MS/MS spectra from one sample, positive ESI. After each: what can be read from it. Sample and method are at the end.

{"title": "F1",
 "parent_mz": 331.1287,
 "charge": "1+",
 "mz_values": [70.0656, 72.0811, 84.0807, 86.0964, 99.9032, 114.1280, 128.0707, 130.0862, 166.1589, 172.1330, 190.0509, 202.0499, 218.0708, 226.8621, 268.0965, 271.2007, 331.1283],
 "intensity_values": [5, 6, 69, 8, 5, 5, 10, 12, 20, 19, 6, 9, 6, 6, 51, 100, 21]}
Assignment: Tentative composition C17H19N2O5+. This ion alone may not settle the call. RT 157 s.

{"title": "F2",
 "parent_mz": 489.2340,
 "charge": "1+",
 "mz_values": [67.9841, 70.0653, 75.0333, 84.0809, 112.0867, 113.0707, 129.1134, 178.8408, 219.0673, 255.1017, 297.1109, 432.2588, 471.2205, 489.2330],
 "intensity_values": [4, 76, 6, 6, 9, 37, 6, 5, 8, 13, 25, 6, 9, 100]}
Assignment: Candidate ion formulas, none certain: C24H33N4O7+, score 0.34. Low-mass fragments fit 129.1134 C5H13N4+, 113.0707 C5H9N2O+, 112.0867 C5H10N3+, 84.0809 C5H10N+, 70.0653 C4H8N+. Often a marker: 70.0653 (proline immonium); isomers are possible. RT 169 s.

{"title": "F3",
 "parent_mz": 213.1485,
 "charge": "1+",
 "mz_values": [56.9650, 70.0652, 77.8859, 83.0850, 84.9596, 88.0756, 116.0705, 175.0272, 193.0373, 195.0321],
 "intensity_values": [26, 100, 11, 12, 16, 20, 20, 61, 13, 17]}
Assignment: Low-mass fragments fit 83.0850 C6H11+. RT 163 s.

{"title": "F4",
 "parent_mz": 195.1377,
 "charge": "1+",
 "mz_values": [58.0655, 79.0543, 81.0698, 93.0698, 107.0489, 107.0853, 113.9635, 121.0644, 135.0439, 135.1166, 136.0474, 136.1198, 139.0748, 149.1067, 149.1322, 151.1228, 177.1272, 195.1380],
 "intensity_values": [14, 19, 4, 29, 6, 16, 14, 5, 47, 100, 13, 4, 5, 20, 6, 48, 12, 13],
 "label": ["", "C6H7+", "C6H9+", "C7H9+", "C7H7O+ (C5H12O lost)", "C8H11+ (C4H8O2 lost)", "", "C8H9O+ (C4H10O lost)", "", "C10H15+ (C2H4O2 lost)", "", "", "C8H11O2+ (C4H8 lost)", "", "C11H17+ (CH2O2 lost)", "", "C12H17O+ (H2O lost)", "C12H19O2+ (precursor)"]}
Assignment: C12H19O2+; most likely C12H18O2 as [M+H]+. No structure assigned. RT 161 s.
Structure candidates, most likely first: C=C(C)C1CC=C(C)C(OC(C)=O)C1 as [M+H]+, p=0.34; cucurbic acid, CCC=CCC1C(O)CCC1CC(=O)O as [M+H-H2O]+, p=0.04; something else, p=0.62

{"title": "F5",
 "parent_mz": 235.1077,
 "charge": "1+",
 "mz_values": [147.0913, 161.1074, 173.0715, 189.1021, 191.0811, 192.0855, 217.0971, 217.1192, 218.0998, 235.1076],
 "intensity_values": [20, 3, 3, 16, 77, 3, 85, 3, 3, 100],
 "label": ["C9H11N2+ (C3H4O3 lost)", "", "", "C11H13N2O+ (CH2O2 lost)", "C10H11N2O2+ (C2H4O lost)", "", "C12H13N2O2+ (H2O lost)", "", "", "C12H15N2O3+ (precursor)"]}
Assignment: [M+H]+ of C12H14N2O3; best candidate, uncertain: 4-(2-hydroxyethyl)-6,7-dimethyl-1H-quinoxaline-2,3-dione, Cc1cc2[nH]c(=O)c(=O)n(CCO)c2cc1C. RT 173 s.
Structure candidates for C12H14N2O3 [M+H]+, most likely first: 4-(2-hydroxyethyl)-6,7-dimethyl-1H-quinoxaline-2,3-dione, Cc1cc2[nH]c(=O)c(=O)n(CCO)c2cc1C, p=0.56; something else, p=0.44

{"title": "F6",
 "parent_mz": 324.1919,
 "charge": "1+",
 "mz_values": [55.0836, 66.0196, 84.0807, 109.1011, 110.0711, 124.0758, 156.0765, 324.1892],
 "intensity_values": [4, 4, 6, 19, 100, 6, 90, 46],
 "label": ["", "", "C5H10N+", "C8H13+", "C5H8N3+", "C7H10NO+", "C6H10N3O2+", "C16H26N3O4+ (precursor)"]}
Assignment: Tentative composition C16H26N3O4+. This ion alone may not settle the call. RT 152 s.

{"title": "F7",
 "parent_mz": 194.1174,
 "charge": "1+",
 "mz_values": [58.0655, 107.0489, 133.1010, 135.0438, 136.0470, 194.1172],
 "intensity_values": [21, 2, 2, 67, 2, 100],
 "label": ["C3H8N+", "", "", "C8H7O2+ (C3H9N lost)", "", "C11H16NO2+ (precursor)"]}
Assignment: [M]+ of C11H16NO2; a weak lead is (4-carboxyphenyl)methyl-trimethylazanium, C[N+](C)(C)Cc1ccc(C(=O)O)cc1 or something close to it. RT 154 s.
Structure candidates for C11H16NO2 [M]+, most likely first: (4-carboxyphenyl)methyl-trimethylazanium, C[N+](C)(C)Cc1ccc(C(=O)O)cc1, p=0.50; (3-carboxyphenyl)methyl-trimethylazanium, C[N+](C)(C)Cc1cccc(C(=O)O)c1, p=0.06; something else, p=0.44

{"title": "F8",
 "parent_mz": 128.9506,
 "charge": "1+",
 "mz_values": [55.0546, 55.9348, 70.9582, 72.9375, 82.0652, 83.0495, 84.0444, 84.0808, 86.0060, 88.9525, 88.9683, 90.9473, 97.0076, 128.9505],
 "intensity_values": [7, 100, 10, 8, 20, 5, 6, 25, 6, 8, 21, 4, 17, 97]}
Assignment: Reads as inorganic or metal-containing ion. RT 169 s.

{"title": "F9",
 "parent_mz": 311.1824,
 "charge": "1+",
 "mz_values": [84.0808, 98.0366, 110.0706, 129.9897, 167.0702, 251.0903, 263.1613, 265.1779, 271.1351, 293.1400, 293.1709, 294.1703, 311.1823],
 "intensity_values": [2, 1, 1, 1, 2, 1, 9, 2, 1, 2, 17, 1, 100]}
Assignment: Candidate ion formulas, none certain: C13H23N6O3+, score 0.84. The first would be C13H22N6O3 as [M+H]+. Under C13H23N6O3+: fragment formulas: 293.1709 C13H21N6O2+, 265.1779 C12H21N6O+, 263.1613 C12H19N6O+, 167.0702 C9H11O3+, 110.0706 C5H8N3+, 84.0808 C5H10N+. Losses from the precursor: H2O to 293.1709, CH2O2 to 265.1779. RT 155 s.

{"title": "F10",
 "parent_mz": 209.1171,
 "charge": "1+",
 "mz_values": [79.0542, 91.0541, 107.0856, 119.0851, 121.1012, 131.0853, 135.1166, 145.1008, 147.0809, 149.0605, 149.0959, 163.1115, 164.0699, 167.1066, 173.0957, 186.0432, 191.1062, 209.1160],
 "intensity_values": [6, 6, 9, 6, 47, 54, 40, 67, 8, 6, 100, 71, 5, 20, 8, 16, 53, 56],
 "label": ["C6H7+", "C7H7+", "C8H11+", "C9H11+ (C3H6O3 lost)", "C9H13+ (C3H4O3 lost)", "C10H11+ (C2H6O3 lost)", "C10H15+ (C2H2O3 lost)", "C11H13+ (CH2O2 + H2O lost)", "C10H11O+ (C2H6O2 lost)", "C9H9O2+ (C3H8O lost)", "C10H13O+ (C2H4O2 lost)", "C11H15O+ (CH2O2 lost)", "", "C10H15O2+ (C2H2O lost)", "C12H13O+ (2 H2O lost)", "", "C12H15O2+ (H2O lost)", "C12H17O3+ (precursor)"]}
Assignment: [M+H-H2O]+ of C12H18O4; a weak lead is 12-hydroxyjasmonic acid, O=C(O)CC1CCC(=O)C1CC=CCCO or something close to it. RT 161 s.
Structure candidates for C12H18O4 [M+H-H2O]+, most likely first: 12-hydroxyjasmonic acid, O=C(O)CC1CCC(=O)C1CC=CCCO, p=0.22; 4'-hydroxyjasmonic acid, CC(O)C=CCC1C(=O)CCC1CC(=O)O, p=0.06; something else, p=0.72

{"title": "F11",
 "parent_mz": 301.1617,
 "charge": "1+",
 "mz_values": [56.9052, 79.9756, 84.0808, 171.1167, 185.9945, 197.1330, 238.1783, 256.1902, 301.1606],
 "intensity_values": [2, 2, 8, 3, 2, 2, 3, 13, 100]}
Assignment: Low-mass fragments fit 171.1167 C13H15+, 84.0808 C5H10N+. Often a marker: 84.0808 (lysine or pipecolate immonium); isomers are possible. RT 165 s.

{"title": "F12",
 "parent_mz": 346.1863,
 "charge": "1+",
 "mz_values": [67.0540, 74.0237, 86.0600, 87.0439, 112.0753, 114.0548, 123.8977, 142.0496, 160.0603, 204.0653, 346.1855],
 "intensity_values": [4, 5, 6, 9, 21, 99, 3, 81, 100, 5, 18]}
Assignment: Low-mass fragments fit 142.0496 C6H8NO3+, 114.0548 C5H8NO2+, 87.0439 C4H7O2+, 86.0600 C4H8NO+. RT 153 s.

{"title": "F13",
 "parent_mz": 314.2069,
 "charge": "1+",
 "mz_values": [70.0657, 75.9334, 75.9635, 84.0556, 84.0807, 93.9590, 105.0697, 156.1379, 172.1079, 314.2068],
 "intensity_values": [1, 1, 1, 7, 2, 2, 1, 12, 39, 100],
 "label": ["", "", "", "C3H6N3+", "C5H10N+", "", "", "C9H18NO+", "C7H14N3O2+", "C15H28N3O4+ (precursor)"]}
Assignment: [M+H]+ of C15H27N3O4; best candidate, uncertain: CC(C)=CCCC(C(=O)O)C1CN(CC(O)CCO)C(=N)N1. RT 169 s.
Structure candidates for C15H27N3O4 [M+H]+, most likely first: CC(C)=CCCC(C(=O)O)C1CN(CC(O)CCO)C(=N)N1, p=0.51; something else, p=0.49

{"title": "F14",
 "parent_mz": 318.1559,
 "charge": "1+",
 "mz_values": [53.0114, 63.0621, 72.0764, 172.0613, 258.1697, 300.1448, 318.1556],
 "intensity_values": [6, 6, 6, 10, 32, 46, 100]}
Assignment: Candidate ion formulas, none certain: C14H24NO7+, score 0.36. Losses from the precursor: H2O to 300.1448. RT 153 s.

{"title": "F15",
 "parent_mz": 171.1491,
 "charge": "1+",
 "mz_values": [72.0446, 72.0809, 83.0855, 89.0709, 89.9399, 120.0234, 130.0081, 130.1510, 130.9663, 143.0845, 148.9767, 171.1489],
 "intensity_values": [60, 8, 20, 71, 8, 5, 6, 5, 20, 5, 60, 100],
 "label": ["C3H6NO+ (C6H13N lost)", "C4H10N+ (C5H9NO lost)", "C6H11+ (C3H8N2O lost)", "C3H9N2O+ (C6H10 lost)", "", "", "", "", "", "", "", "C9H19N2O+ (precursor)"]}
Assignment: [M+H]+ of C9H18N2O; best candidate, uncertain: 3-Cyclohexyl-1,1-dimethylurea, CN(C)C(=O)NC1CCCCC1. RT 155 s.
Structure candidates for C9H18N2O [M+H]+, most likely first: 3-Cyclohexyl-1,1-dimethylurea, CN(C)C(=O)NC1CCCCC1, p=0.58; something else, p=0.42

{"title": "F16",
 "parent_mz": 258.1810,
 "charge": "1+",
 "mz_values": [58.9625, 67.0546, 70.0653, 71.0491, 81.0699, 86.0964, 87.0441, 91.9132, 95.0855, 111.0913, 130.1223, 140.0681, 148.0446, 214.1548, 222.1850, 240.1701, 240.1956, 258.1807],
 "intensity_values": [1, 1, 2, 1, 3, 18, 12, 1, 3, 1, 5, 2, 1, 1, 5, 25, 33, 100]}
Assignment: Losses from the precursor: H2O to 240.1701. Low-mass fragments fit 95.0855 C7H11+, 87.0441 C4H7O2+, 86.0964 C5H12N+, 81.0699 C6H9+, 70.0653 C4H8N+. Often a marker: 86.0964 (leucine or isoleucine immonium); isomers are possible. RT 162 s.

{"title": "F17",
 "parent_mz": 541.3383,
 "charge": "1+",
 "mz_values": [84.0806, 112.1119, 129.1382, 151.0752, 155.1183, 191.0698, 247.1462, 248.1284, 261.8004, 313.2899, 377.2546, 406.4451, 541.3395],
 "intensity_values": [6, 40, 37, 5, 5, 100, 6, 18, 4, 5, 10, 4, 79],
 "label": ["C5H10N+", "C7H14N+", "C7H17N2+", "C9H11O2+", "C8H15N2O+", "C11H11O3+", "", "C14H18NO3+", "", "C23H37+", "C20H33N4O3+", "", "C30H45N4O5+ (precursor)"]}
Assignment: C30H45N4O5+; most likely C30H44N4O5 as [M+H]+. No structure assigned. RT 154 s.

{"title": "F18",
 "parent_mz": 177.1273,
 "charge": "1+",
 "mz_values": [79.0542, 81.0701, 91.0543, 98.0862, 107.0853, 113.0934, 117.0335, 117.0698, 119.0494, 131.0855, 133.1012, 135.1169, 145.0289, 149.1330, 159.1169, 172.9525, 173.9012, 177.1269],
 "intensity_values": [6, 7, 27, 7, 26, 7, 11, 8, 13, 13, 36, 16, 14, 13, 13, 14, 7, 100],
 "label": ["C6H7+ (C6H10O lost)", "C6H9+ (C6H8O lost)", "C7H7+ (C5H10O lost)", "", "C8H11+ (C4H6O lost)", "", "", "C9H9+ (C3H8O lost)", "C8H7O+ (C4H10 lost)", "C10H11+ (C2H6O lost)", "C10H13+ (C2H4O lost)", "C10H15+ (C2H2O lost)", "", "C11H17+ (CO lost)", "C12H15+ (H2O lost)", "", "", "C12H17O+ (precursor)"]}
Assignment: Composition C12H17O+; not identified further. A better scan would help confirm this. RT 163 s.

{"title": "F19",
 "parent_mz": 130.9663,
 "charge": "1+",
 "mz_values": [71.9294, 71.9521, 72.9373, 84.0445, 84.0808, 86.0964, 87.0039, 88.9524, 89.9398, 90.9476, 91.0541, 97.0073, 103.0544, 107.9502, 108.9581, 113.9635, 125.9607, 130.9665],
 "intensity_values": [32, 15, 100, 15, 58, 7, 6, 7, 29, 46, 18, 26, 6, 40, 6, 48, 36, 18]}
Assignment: Reads as inorganic or metal-containing ion. RT 158 s.

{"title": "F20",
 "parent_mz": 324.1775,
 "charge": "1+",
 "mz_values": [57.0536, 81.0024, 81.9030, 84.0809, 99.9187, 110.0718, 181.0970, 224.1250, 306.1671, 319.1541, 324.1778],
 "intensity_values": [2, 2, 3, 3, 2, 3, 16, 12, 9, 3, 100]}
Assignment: Tentative composition C15H27NNaO5+. A better scan would help confirm this. RT 158 s.

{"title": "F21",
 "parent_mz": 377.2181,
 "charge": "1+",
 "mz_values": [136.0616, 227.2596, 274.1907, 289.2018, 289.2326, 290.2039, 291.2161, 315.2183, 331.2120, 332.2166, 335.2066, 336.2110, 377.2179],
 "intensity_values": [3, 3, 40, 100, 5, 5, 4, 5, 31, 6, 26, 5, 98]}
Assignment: Candidate ion formulas, none certain: C19H29N4O4+, score 0.59. The first would be C19H28N4O4 as [M+H]+. Under C19H29N4O4+: peaks explained: 335.2066 C17H27N4O3+, 331.2120 C18H27N4O2+, 315.2183 C18H27N4O+, 291.2161 C16H27N4O+, 289.2018 C16H25N4O+, 274.1907 C16H24N3O+. Losses from the precursor: C2H2O to 335.2066, CH2O2 to 331.2120. RT 173 s.

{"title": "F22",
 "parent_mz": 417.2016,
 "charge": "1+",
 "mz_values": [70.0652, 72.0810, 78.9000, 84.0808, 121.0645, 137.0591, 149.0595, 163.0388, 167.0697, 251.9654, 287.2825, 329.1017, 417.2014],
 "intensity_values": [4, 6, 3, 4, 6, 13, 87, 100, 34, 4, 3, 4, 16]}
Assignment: Candidate ion formulas, none certain: C22H29N2O6+, score 0.70. The first would be C22H28N2O6 as [M+H]+. Under C22H29N2O6+: peaks explained: 329.1017 C18H17O6+, 167.0697 C9H11O3+, 163.0388 C9H7O3+, 149.0595 C9H9O2+, 137.0591 C8H9O2+, 121.0645 C8H9O+, 84.0808 C5H10N+, 72.0810 C4H10N+, 70.0652 C4H8N+. RT 152 s.

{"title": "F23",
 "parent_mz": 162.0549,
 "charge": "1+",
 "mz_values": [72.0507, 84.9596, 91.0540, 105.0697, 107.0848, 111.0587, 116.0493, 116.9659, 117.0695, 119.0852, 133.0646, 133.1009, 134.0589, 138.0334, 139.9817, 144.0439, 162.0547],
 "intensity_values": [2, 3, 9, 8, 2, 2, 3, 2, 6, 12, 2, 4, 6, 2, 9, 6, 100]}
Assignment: C9H8NO2+; most likely C9H7NO2 as [M+H]+. No structure assigned. RT 166 s.

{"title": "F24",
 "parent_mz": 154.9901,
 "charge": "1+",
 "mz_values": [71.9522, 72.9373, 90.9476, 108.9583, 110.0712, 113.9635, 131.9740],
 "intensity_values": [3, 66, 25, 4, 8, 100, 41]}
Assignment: Reads as inorganic or metal-containing ion. RT 170 s.

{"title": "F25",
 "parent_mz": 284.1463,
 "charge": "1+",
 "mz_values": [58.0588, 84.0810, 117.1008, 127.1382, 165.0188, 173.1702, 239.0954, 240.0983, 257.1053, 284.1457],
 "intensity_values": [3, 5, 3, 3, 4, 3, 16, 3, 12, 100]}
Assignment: Tentative composition C12H23NNaO5+. This ion alone may not settle the call. RT 162 s.

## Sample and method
Organism: Mus musculus
Instrument: Q Exactive
Method: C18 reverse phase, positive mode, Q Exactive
Latitude and longitude as deposited: 42.06 N, 87.67 W
Sleep: ad libitum
Time: necropsy
Material: stool
Treatment: BBS (control)
Extract: methanol-water (1:1)
Strain: C57BL/6N
Project: ONR Primary - Stool
MassIVE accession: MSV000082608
